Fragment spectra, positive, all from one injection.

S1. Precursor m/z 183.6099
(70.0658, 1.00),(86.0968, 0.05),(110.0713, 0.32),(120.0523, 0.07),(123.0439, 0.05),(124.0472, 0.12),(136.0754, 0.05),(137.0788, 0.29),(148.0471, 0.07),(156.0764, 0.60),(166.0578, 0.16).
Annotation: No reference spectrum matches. No confident formula. Retention time: 0.4 min.

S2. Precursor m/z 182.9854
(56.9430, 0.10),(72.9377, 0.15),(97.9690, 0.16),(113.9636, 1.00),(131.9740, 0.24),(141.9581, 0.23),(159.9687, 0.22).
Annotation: Likely inorganic or metal-containing ion. Estimated probability 0.80. Retention time: 0.2 min.

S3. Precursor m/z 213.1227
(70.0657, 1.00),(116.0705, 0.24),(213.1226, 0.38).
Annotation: [M+H]+ of C10H16N2O3; a weak lead is Pro-Pro, O=C(O)C1CCCN1C(=O)C1CCCN1 or something close to it. Class: Carboxylic acids and derivatives. Estimated probability 0.68. Retention time: 0.3 min.
Structure candidates for C10H16N2O3 [M+H]+, most likely first: Pro-Pro, O=C(O)C1CCCN1C(=O)C1CCCN1, p=68%; not listed, p=32%

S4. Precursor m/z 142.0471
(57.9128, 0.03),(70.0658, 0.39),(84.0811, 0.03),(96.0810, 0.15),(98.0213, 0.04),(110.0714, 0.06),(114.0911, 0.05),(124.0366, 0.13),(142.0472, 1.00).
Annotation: Fragments: 124.0366 C4H7NNaO2+, 98.0213 C2H5NNaO2+. Likely formula C4H9NO3 ([M+Na]+, ion C4H9NNaO3+). Estimated probability 0.81. Retention time: 0.3 min.
Structure candidates for C4H9NO3 [M+Na]+, most likely first: Homoserine, NC(CCO)C(=O)O, p=26%; threonine, CC(O)C(N)C(=O)O, p=19%; not listed, p=55%

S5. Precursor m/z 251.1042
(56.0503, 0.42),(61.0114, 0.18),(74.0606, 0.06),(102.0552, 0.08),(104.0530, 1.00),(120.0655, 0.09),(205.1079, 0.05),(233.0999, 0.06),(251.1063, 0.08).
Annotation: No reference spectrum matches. No confident formula. Low-mass fragments fit 120.0655 C4H10NO3+, 102.0552 C4H8NO2+, 74.0606 C3H8NO+. Retention time: 0.4 min.

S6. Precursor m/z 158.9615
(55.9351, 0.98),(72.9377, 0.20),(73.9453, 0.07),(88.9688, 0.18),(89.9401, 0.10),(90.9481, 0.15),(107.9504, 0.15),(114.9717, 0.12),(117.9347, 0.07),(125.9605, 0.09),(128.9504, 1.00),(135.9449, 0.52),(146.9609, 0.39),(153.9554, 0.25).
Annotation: Likely inorganic or metal-containing ion. Estimated probability 0.80. Retention time: 0.2 min.

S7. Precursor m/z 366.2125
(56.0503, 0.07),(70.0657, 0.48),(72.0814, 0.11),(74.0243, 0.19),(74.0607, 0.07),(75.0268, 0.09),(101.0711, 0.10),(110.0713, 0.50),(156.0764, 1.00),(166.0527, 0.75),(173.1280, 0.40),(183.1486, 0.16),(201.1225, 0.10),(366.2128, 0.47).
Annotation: Fragment formulas: 173.1280 C8H17N2O2+, 156.0764 C6H10N3O2+, 110.0713 C5H8N3+, 70.0657 C4H8N+. [M+H]+ of C17H27N5O4; a weak lead is CCC(C)C(NC(=O)C1CCCN1)C(=O)NC(Cc1cnc[nH]1)C(=O)O or something close to it. Estimated probability 0.51. Retention time: 0.4 min.
Structure candidates for C17H27N5O4 [M+H]+, most likely first: CCC(C)C(NC(=O)C1CCCN1)C(=O)NC(Cc1cnc[nH]1)C(=O)O, p=18%; CC(C)CC(NC(=O)C1CCCN1)C(=O)NC(Cc1cnc[nH]1)C(=O)O, p=8%; not listed, p=74%

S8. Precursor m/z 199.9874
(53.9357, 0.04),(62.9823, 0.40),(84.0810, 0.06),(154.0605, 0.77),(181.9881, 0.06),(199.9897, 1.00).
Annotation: Likely inorganic or metal-containing ion. This scan alone may not settle the call. Estimated probability 0.78. Retention time: 0.2 min.

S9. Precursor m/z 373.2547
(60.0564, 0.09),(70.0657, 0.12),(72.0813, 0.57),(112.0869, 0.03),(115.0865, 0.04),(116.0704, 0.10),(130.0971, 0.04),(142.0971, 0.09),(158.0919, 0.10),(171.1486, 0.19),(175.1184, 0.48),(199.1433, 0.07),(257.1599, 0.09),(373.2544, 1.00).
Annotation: Peaks explained: 175.1184 C6H15N4O2+, 171.1486 C9H19N2O+, 158.0919 C6H12N3O2+, 116.0704 C5H10NO2+, 72.0813 C4H10N+, 70.0657 C4H8N+. [M+H]+ of C16H32N6O4; a weak lead is Val-Val-Arg, CC(C)C(N)C(=O)NC(C(=O)NC(CCCN=C(N)N)C(=O)O)C(C)C or something close to it. Class: Polypeptides. Estimated probability 0.57. Retention time: 0.4 min.
Structure candidates for C16H32N6O4 [M+H]+, most likely first: Val-Val-Arg, CC(C)C(N)C(=O)NC(C(=O)NC(CCCN=C(N)N)C(=O)O)C(C)C, p=57%; not listed, p=43%

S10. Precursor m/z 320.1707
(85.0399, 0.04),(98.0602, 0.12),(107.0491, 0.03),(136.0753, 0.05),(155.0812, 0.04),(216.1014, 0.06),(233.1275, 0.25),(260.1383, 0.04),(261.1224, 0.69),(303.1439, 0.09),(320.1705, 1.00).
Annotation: Fragments: 303.1439 C15H19N4O3+, 261.1224 C14H17N2O3+, 233.1275 C13H17N2O2+, 216.1014 C13H14NO2+, 136.0753 C8H10NO+, 98.0602 C5H8NO+. Likely N=C(N)NCCCC1NC(=O)C(Cc2ccc(O)cc2)NC1=O or a close isomer (C15H21N5O3, [M+H]+). Class: Carboxylic acids and derivatives. Estimated probability 0.72. Retention time: 0.6 min.
Structure candidates for C15H21N5O3 [M+H]+, most likely first: N=C(N)NCCCC1NC(=O)C(Cc2ccc(O)cc2)NC1=O, p=72%; not listed, p=28%

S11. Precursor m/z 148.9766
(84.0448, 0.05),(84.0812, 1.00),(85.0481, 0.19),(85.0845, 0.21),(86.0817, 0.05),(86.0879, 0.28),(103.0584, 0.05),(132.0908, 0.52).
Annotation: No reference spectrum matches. No confident formula. Retention time: 0.2 min.

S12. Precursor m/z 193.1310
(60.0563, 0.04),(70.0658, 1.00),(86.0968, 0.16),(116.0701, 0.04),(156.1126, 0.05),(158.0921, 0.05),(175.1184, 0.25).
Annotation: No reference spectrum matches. No confident formula. Low-mass fragments fit 86.0968 C5H12N+, 70.0658 C4H8N+. Commonly read as 86.0968 (leucine or isoleucine immonium), 70.0658 (proline immonium), though other structures fit. Retention time: 0.4 min.

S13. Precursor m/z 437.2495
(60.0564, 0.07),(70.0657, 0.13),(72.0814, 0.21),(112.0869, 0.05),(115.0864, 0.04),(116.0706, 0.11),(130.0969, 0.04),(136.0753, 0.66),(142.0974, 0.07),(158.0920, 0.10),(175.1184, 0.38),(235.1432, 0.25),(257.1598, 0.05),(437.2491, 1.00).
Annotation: Peaks explained: 175.1184 C6H15N4O2+, 136.0753 C8H10NO+. [M+H]+ of C20H32N6O5; a weak lead is Tyr-Val-Arg, CC(C)C(NC(=O)C(N)Cc1ccc(O)cc1)C(=O)NC(CCCN=C(N)N)C(=O)O or something close to it. Class: Polypeptides. Estimated probability 0.52. Retention time: 0.5 min.
Structure candidates for C20H32N6O5 [M+H]+, most likely first: Tyr-Val-Arg, CC(C)C(NC(=O)C(N)Cc1ccc(O)cc1)C(=O)NC(CCCN=C(N)N)C(=O)O, p=24%; not listed, p=76%

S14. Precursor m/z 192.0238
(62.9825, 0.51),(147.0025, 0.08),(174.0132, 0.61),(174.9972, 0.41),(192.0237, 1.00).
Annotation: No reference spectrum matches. No confident formula. Mass differences fit NH3 to 174.9972, H2O to 174.0132, CH3NO to 147.0025, C5H7NO3 to 62.9825. Retention time: 0.3 min.

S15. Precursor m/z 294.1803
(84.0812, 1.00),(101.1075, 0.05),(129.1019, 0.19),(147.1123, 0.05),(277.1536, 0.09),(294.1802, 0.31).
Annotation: [M+H]+ of C15H23N3O3; a weak lead is Lysylphenylalanine, NCCCCC(N)C(=O)NC(Cc1ccccc1)C(=O)O or something close to it. Class: Carboxylic acids and derivatives. Estimated probability 0.59. Retention time: 0.6 min.
Structure candidates for C15H23N3O3 [M+H]+, most likely first: Lysylphenylalanine, NCCCCC(N)C(=O)NC(Cc1ccccc1)C(=O)O, p=59%; phenylalanyllysine, NCCCCC(NC(=O)C(N)Cc1ccccc1)C(=O)O, p=6%; not listed, p=35%

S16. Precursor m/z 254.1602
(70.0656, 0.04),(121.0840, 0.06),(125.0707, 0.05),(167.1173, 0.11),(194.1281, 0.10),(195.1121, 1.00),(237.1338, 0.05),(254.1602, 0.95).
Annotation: Assigned ions: 195.1121 C10H15N2O2+, 194.1281 C10H16N3O+, 167.1173 C9H15N2O+, 125.0707 C6H9N2O+. [M+H]+ of C11H19N5O2; a weak lead is Verpacamide A, NC(N)=NCCCC1NC(=O)C2CCCN2C1=O or something close to it. Class: Carboxylic acids and derivatives. Estimated probability 0.60. Retention time: 0.6 min.
Structure candidates for C11H19N5O2 [M+H]+, most likely first: Verpacamide A, NC(N)=NCCCC1NC(=O)C2CCCN2C1=O, p=60%; not listed, p=40%

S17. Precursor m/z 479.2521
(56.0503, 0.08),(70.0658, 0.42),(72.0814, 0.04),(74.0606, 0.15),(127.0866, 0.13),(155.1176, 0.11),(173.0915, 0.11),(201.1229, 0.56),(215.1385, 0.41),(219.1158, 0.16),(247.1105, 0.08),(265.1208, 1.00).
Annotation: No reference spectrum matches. No confident formula. Low-mass fragments fit 173.0915 C7H13N2O3+, 155.1176 C8H15N2O+, 127.0866 C6H11N2O+, 74.0606 C3H8NO+, 70.0658 C4H8N+. Commonly read as 70.0658 (proline immonium), though other structures fit. Retention time: 0.5 min.

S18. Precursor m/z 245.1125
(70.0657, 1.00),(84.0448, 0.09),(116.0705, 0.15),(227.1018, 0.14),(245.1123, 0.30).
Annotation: Main product ions: 227.1018 C10H15N2O4+, 116.0705 C5H10NO2+, 84.0448 C4H6NO+, 70.0657 C4H8N+. [M+H]+ of C10H16N2O5; a weak lead is Glu-Pro, NC(CCC(=O)O)C(=O)N1CCCC1C(=O)O or something close to it. Class: Carboxylic acids and derivatives. Estimated probability 0.65. Retention time: 0.3 min.
Structure candidates for C10H16N2O5 [M+H]+, most likely first: Glu-Pro, NC(CCC(=O)O)C(=O)N1CCCC1C(=O)O, p=65%; not listed, p=35%

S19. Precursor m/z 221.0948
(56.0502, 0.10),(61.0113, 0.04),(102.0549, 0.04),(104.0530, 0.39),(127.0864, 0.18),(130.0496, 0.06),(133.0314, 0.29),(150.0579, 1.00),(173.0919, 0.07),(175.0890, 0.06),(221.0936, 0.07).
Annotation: Main product ions: 150.0579 C5H12NO2S+, 133.0314 C5H9O2S+, 127.0864 C6H11N2O+, 104.0530 C4H10NS+. Likely Alanyl-methionine, CSCCC(NC(=O)C(C)N)C(=O)O or a close isomer (C8H16N2O3S, [M+H]+). Class: Carboxylic acids and derivatives. Estimated probability 0.74. Retention time: 0.5 min.
Structure candidates for C8H16N2O3S [M+H]+, most likely first: Alanyl-methionine, CSCCC(NC(=O)C(C)N)C(=O)O, p=74%; not listed, p=26%

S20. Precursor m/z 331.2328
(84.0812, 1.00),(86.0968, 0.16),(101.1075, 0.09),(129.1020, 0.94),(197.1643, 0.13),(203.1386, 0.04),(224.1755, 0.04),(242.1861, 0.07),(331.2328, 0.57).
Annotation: Main product ions: 129.1020 C6H13N2O+, 84.0812 C5H10N+. [M+H]+ of C15H30N4O4; a weak lead is Lys-Ala-Leu, CC(C)CC(NC(=O)C(C)NC(=O)C(N)CCCCN)C(=O)O or something close to it. Class: Polypeptides. Estimated probability 0.52. Retention time: 0.4 min.
Structure candidates for C15H30N4O4 [M+H]+, most likely first: Lys-Ala-Ile, CCC(C)C(NC(=O)C(C)NC(=O)C(N)CCCCN)C(=O)O, p=30%; Lys-Ala-Leu, CC(C)CC(NC(=O)C(C)NC(=O)C(N)CCCCN)C(=O)O, p=12%; Lys-Ile-Ala, CCC(C)C(NC(=O)C(N)CCCCN)C(=O)NC(C)C(=O)O, p=5%; not listed, p=53%

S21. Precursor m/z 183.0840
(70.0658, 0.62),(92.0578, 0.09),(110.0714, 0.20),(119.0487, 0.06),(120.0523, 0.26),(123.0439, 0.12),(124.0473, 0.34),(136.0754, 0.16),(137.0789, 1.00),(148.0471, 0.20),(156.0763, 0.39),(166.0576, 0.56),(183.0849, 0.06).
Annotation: Ion formula C9H12NO3+; adduct and structure open. What was isolated is the M+1 isotope of that ion. Retention time: 0.4 min.

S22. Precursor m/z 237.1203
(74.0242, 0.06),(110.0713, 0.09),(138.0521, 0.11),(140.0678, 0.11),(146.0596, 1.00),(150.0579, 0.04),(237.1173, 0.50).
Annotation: Likely formula C10H18N2O3 ([M+Na]+, ion C10H18N2NaO3+). Class: Carboxylic acids and derivatives. This scan alone may not settle the call. Estimated probability 0.92. Retention time: 0.5 min.
Structure candidates for C10H18N2O3 [M+Na]+, most likely first: H-Pro-Val-OH, CC(C)C(NC(=O)C1CCCN1)C(=O)O, p=9%; Valylproline, CC(C)C(N)C(=O)N1CCCC1C(=O)O, p=8%; not listed, p=83%

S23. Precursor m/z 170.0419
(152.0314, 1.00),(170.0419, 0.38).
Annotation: Likely glutamic acid, NC(CCC(=O)O)C(=O)O (C5H9NO4, [M+Na]+). Estimated probability 0.83. Retention time: 0.2 min.
Structure candidates for C5H9NO4 [M+Na]+, most likely first: glutamic acid, NC(CCC(=O)O)C(=O)O, p=83%; not listed, p=17%

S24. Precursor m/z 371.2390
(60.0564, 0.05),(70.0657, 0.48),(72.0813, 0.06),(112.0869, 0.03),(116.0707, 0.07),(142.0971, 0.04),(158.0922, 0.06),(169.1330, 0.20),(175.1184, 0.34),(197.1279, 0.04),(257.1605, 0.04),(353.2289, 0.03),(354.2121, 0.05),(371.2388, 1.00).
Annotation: Assigned ions: 175.1184 C6H15N4O2+, 169.1330 C9H17N2O+, 70.0657 C4H8N+. [M+H]+ of C16H30N6O4; a weak lead is prolylvalylarginine, CC(C)C(NC(=O)C1CCCN1)C(=O)NC(CCCN=C(N)N)C(=O)O or something close to it. Class: Polypeptides. Estimated probability 0.66. Retention time: 0.3 min.
Structure candidates for C16H30N6O4 [M+H]+, most likely first: prolylvalylarginine, CC(C)C(NC(=O)C1CCCN1)C(=O)NC(CCCN=C(N)N)C(=O)O, p=66%; not listed, p=34%

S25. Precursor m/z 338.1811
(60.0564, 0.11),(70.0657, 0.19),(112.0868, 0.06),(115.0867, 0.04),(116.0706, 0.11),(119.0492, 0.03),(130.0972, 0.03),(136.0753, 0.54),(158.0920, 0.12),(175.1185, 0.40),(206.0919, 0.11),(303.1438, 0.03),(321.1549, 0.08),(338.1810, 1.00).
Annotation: Likely Kyotorphin, N=C(N)NCCCC(NC(=O)C(N)Cc1ccc(O)cc1)C(=O)O or a close isomer (C15H23N5O4, [M+H]+). Class: Carboxylic acids and derivatives. Estimated probability 0.82. Retention time: 0.3 min.
Structure candidates for C15H23N5O4 [M+H]+, most likely first: Kyotorphin, N=C(N)NCCCC(NC(=O)C(N)Cc1ccc(O)cc1)C(=O)O, p=82%; not listed, p=18%

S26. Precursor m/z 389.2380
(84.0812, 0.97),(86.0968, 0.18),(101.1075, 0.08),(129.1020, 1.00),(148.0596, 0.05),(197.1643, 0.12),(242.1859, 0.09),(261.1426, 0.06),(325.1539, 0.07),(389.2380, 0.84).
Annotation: Fragment formulas: 129.1020 C6H13N2O+, 84.0812 C5H10N+. [M+H]+ of C17H32N4O6; a weak lead is Lys-Ile-Glu, CCC(C)C(NC(=O)C(N)CCCCN)C(=O)NC(CCC(=O)O)C(=O)O or something close to it. Class: Polypeptides. Estimated probability 0.51. Retention time: 0.4 min.
Structure candidates for C17H32N4O6 [M+H]+, most likely first: Lys-Ile-Glu, CCC(C)C(NC(=O)C(N)CCCCN)C(=O)NC(CCC(=O)O)C(=O)O, p=30%; Lys-Leu-Glu, CC(C)CC(NC(=O)C(N)CCCCN)C(=O)NC(CCC(=O)O)C(=O)O, p=11%; not listed, p=59%

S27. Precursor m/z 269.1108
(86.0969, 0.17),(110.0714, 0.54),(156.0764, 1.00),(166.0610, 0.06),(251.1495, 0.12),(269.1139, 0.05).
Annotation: Likely Val-Glu, CC(C)C(N)C(=O)NC(CCC(=O)O)C(=O)O or a close isomer (C10H18N2O5, [M+Na]+). Class: Carboxylic acids and derivatives. Another ion of the same compound would help confirm this. Estimated probability 0.77. Retention time: 0.3 min.

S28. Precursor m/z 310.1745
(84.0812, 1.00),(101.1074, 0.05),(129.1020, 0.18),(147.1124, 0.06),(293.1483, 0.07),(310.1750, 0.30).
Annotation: Main product ions: 293.1483 C15H21N2O4+, 147.1124 C6H15N2O2+, 129.1020 C6H13N2O+, 101.1074 C5H13N2+, 84.0812 C5H10N+. [M+H]+ of C15H23N3O4; a weak lead is H-Lys-Tyr-OH, NCCCCC(N)C(=O)NC(Cc1ccc(O)cc1)C(=O)O or something close to it. Class: Carboxylic acids and derivatives. Estimated probability 0.58. Retention time: 0.3 min.
Structure candidates for C15H23N3O4 [M+H]+, most likely first: H-Lys-Tyr-OH, NCCCCC(N)C(=O)NC(Cc1ccc(O)cc1)C(=O)O, p=58%; tyrosyllysine, NCCCCC(NC(=O)C(N)Cc1ccc(O)cc1)C(=O)O, p=7%; not listed, p=35%

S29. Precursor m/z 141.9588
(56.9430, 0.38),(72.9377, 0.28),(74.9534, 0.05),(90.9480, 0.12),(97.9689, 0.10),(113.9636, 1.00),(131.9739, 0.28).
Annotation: Likely inorganic or metal-containing ion. Estimated probability 0.80. Retention time: 0.2 min.

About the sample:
Instrument: Q Exactive Focus
Preparation in this study: UHPLC-HRMS on a Q Exactive Focus in positive ionisation mode.
Sample: run type: medium control; method: UHPLC-HRMS Q Exactive Focus positive mode
Data set: PA M1 PA14 dataset workshop material
Keywords: workshop, pseudomonas aeruginosa
